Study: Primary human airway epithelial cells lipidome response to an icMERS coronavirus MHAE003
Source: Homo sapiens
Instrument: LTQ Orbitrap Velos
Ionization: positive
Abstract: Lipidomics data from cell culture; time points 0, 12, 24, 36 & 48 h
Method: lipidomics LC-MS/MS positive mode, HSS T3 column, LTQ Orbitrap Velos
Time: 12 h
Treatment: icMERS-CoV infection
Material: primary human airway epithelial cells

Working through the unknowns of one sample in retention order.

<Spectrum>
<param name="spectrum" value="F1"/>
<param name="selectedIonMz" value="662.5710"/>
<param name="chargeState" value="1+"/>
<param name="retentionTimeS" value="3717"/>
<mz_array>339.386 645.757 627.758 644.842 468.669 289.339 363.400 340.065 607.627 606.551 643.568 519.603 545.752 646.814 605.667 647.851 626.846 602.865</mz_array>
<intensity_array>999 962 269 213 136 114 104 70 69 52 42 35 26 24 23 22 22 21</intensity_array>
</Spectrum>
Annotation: The ion is C41H76NO5+. A better scan would help confirm this.

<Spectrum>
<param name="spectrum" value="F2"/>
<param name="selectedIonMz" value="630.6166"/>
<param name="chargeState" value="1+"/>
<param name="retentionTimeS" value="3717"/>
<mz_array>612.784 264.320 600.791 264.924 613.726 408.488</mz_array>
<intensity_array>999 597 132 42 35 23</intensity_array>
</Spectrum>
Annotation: The ion is C42H80NO2+. A better scan would help confirm this. Much of the strong signal is not assigned to this ion.

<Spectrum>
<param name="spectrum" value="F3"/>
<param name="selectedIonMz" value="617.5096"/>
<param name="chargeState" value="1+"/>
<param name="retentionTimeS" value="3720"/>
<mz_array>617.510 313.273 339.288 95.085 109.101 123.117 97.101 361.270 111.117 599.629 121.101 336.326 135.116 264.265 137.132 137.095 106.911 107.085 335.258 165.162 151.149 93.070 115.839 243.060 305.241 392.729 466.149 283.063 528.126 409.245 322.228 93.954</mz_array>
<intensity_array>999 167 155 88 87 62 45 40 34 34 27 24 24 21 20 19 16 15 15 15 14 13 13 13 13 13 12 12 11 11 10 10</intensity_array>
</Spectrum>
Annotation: Fragments: 313.273 C19H37O3+, 109.101 C8H13+, 95.085 C7H11+. Tentative composition C37H70NaO5+.
